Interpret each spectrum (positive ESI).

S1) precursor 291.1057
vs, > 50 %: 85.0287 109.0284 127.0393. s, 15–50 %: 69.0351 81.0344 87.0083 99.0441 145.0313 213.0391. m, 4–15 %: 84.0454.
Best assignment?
By mass alone: 127.0393 C6H7O3+, 109.0284 C6H5O2+, 99.0441 C5H7O2+, 87.0083 C3H3O3+, 85.0287 C4H5O2+. tR 67 s.

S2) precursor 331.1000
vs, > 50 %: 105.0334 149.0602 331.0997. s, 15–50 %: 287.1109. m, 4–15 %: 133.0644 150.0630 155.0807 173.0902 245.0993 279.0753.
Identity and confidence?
Ion C12H20NaO9+, likely [M+Na]+ of C12H20O9; structure open. A better scan would help confirm this. Confidence 0.89. tR 67 s.
Candidates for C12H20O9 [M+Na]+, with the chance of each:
0.12 CC(C)OC1OC(COC(=O)CC(=O)O)C(O)C(O)C1O (in silico)
0.05 CCCOC1OC(COC(=O)CC(=O)O)C(O)C(O)C1O (in silico)
0.83 not listed
Peaks:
m/z 331.0997 C12H20NaO9+ (precursor)
m/z 287.1109 C11H20NaO7+
m/z 245.0993 C9H18NaO6+
m/z 149.0602 C9H9O2+
m/z 133.0644 C9H9O+
m/z 105.0334 C7H5O+

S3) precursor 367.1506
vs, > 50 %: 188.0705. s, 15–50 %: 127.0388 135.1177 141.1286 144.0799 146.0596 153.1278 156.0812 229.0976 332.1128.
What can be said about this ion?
[M+H]+ of C17H22N2O7; best candidate, uncertain: 1-beta-D-Glucopyranosyl-L-tryptophan, NC(Cc1cn(C2OC(CO)C(O)C(O)C2O)c2ccccc12)C(=O)O. Likely class: Nucleoside and nucleotide analogues. Confidence 0.66. tR 54 s.
Candidates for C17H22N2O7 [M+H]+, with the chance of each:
0.66 1-beta-D-Glucopyranosyl-L-tryptophan, NC(Cc1cn(C2OC(CO)C(O)C(O)C2O)c2ccccc12)C(=O)O
0.09 Tryptophan 2-C-mannoside, NC(Cc1c(C2OC(CO)C(O)C(O)C2O)[nH]c2ccccc12)C(=O)O
0.25 not listed
Peaks:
m/z 332.1128 C17H18NO6+
m/z 229.0976 C13H13N2O2+
m/z 188.0705 C11H10NO2+
m/z 156.0812 C11H10N+
m/z 153.1278 C10H17O+
m/z 146.0596 C9H8NO+
m/z 135.1177 C10H15+
m/z 127.0388 C6H7O3+

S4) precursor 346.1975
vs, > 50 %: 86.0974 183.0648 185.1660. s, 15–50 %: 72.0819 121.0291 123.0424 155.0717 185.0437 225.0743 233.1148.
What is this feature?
Ion formula probably C15H28N3O6+. Confidence 0.56. tR 45 s.
Candidates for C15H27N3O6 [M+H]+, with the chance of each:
0.10 Ile-Val-Asp, CCC(C)C(N)C(=O)NC(C(=O)NC(CC(=O)O)C(=O)O)C(C)C
0.09 Leu-Val-Asp, CC(C)CC(N)C(=O)NC(C(=O)NC(CC(=O)O)C(=O)O)C(C)C
0.05 Val-Ile-Asp, CCC(C)C(NC(=O)C(N)C(C)C)C(=O)NC(CC(=O)O)C(=O)O
0.04 Leu-Asp-Val, CC(C)CC(N)C(=O)NC(CC(=O)O)C(=O)NC(C(=O)O)C(C)C
0.04 Val-Leu-Asp, CC(C)CC(NC(=O)C(N)C(C)C)C(=O)NC(CC(=O)O)C(=O)O
0.68 not listed
Peaks:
m/z 185.1660 C10H21N2O+
m/z 183.0648 C9H11O4+
m/z 123.0424 C5H5N3O+•
m/z 121.0291 C7H5O2+
m/z 86.0974 C5H12N+

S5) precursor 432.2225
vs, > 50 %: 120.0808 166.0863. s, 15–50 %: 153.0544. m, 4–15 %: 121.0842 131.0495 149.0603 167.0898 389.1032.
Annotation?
By mass alone: 153.0544 C8H9O3+, 120.0808 C8H10N+. tR 33 s.

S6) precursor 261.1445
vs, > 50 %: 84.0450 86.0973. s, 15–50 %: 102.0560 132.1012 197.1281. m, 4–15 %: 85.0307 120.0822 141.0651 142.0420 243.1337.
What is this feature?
[M+H]+ of C11H20N2O5; probably gamma-Glutamylleucine, CC(C)CC(NC(=O)CCC(N)C(=O)O)C(=O)O or a near isomer. Likely class: Carboxylic acids and derivatives. A better scan would help confirm this. Confidence 0.85. tR 44 s.
Candidates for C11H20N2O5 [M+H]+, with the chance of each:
0.43 gamma-Glutamylleucine, CC(C)CC(NC(=O)CCC(N)C(=O)O)C(=O)O
0.04 gamma-Glu-Ile, CCC(C)C(NC(=O)CCC(N)C(=O)O)C(=O)O
0.03 CC(C)CC(NC(CCC(N)=O)C(=O)O)C(=O)O
0.03 Glu-Leu, CC(C)CC(NC(=O)C(N)CCC(=O)O)C(=O)O
0.47 not listed
Peaks:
m/z 243.1337 C11H19N2O4+
m/z 197.1281 C10H17N2O2+
m/z 141.0651 C6H9N2O2+
m/z 132.1012 C6H14NO2+
m/z 102.0560 C4H8NO2+
m/z 86.0973 C5H12N+
m/z 84.0450 C4H6NO+

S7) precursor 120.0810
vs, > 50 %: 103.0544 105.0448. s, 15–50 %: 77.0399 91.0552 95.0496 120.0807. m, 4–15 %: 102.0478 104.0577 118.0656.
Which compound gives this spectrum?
Composition C8H10N+; not identified further. A better scan would help confirm this. Confidence 0.98. tR 31 s.
Peaks:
m/z 120.0807 C8H10N+ (precursor)
m/z 103.0544 C8H7+
m/z 91.0552 C7H7+

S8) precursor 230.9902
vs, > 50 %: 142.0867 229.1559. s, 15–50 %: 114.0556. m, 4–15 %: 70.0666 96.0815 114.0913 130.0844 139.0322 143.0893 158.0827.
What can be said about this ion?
Composition C6H8KO7+; not identified further. Another ion of the same compound would help confirm this. Much of the strong signal is not assigned to this ion. tR 21 s.

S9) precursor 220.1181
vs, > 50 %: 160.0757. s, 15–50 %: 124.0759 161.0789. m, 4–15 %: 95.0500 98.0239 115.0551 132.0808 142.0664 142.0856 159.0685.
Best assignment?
Composition C9H18NO5+; not identified further. Much of the strong signal is not assigned to this ion. tR 37 s.

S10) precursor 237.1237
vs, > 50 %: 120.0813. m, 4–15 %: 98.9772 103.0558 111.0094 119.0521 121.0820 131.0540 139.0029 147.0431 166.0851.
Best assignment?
Ion C12H17N2O3+, likely [M+H]+ of C12H16N2O3; structure open. Likely class: Carboxylic acids and derivatives. A better scan would help confirm this. Confidence 0.92. tR 60 s.
Candidates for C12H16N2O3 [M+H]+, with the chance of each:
0.13 2-(ethylcarbamoylamino)-3-phenylpropanoic acid, CCNC(=O)NC(Cc1ccccc1)C(=O)O
0.10 Ala-phe, CC(N)C(=O)NC(Cc1ccccc1)C(=O)O
0.04 beta-Ala-Phe, NCCC(=O)NC(Cc1ccccc1)C(=O)O
0.73 not listed
Peaks:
m/z 120.0813 C8H10N+

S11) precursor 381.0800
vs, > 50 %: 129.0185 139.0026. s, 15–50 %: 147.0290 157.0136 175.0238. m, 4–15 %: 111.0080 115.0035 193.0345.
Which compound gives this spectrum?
Ion formula probably C15H18NaO10+. A better scan would help confirm this. Confidence 0.72. tR 20 s.
Peaks:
m/z 193.0345 C6H9O7+
m/z 175.0238 C6H7O6+
m/z 157.0136 C6H5O5+
m/z 147.0290 C5H7O5+
m/z 129.0185 C5H5O4+
m/z 115.0035 C4H3O4+
m/z 111.0080 C5H3O3+

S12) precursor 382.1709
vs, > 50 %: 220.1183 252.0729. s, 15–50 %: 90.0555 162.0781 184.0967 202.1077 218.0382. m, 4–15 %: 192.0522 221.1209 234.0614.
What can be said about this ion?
Tentatively CC(C)(COC1OC(CO)C(O)C(O)C1O)C(O)C(=O)NCCC(=O)O or a related isomer (C15H27NO10, [M+H]+). Likely class: Fatty Acyls. Confidence 0.53. tR 42 s.
Candidates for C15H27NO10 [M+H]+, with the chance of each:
0.23 CC(C)(COC1OC(CO)C(O)C(O)C1O)C(O)C(=O)NCCC(=O)O
0.77 not listed
Peaks:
m/z 234.0614 C8H12NO7+
m/z 220.1183 C9H18NO5+
m/z 202.1077 C9H16NO4+
m/z 184.0967 C9H14NO3+
m/z 90.0555 C3H8NO2+

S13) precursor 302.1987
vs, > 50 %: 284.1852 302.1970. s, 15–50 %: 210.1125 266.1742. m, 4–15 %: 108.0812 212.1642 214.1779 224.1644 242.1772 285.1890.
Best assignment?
Neutral losses: C2H4O2 to 242.1772. By mass alone: 108.0812 C7H10N+. tR 59 s.

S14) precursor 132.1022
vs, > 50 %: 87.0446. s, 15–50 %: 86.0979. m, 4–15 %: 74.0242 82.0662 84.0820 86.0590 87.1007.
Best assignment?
Composition C6H14NO2+; not identified further. Likely class: Carboxylic acids and derivatives. A better scan would help confirm this. Confidence 0.93. tR 24 s.
Peaks:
m/z 87.0446 C4H7O2+
m/z 82.0662 C5H8N+
m/z 74.0242 C2H4NO2+

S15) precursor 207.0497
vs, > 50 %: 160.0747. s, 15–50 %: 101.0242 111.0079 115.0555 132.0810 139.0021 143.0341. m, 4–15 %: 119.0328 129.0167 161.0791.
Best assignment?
Ion C7H11O7+, likely [M+H]+ of C7H10O7; structure open. Much of the strong signal is not assigned to this ion. tR 29 s.

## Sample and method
Source given for the study: food metagenome
Acquired on: maXis
Run details: setting: solid material, frozen; method: C18 reverse phase UHPLC, ESI positive, Bruker maXis impact HD; material: Lemon_peel; food category: food_source_plant; extract: ethanol-water (19:1)
Project: GFOP - Food - Beverage - Data set 1
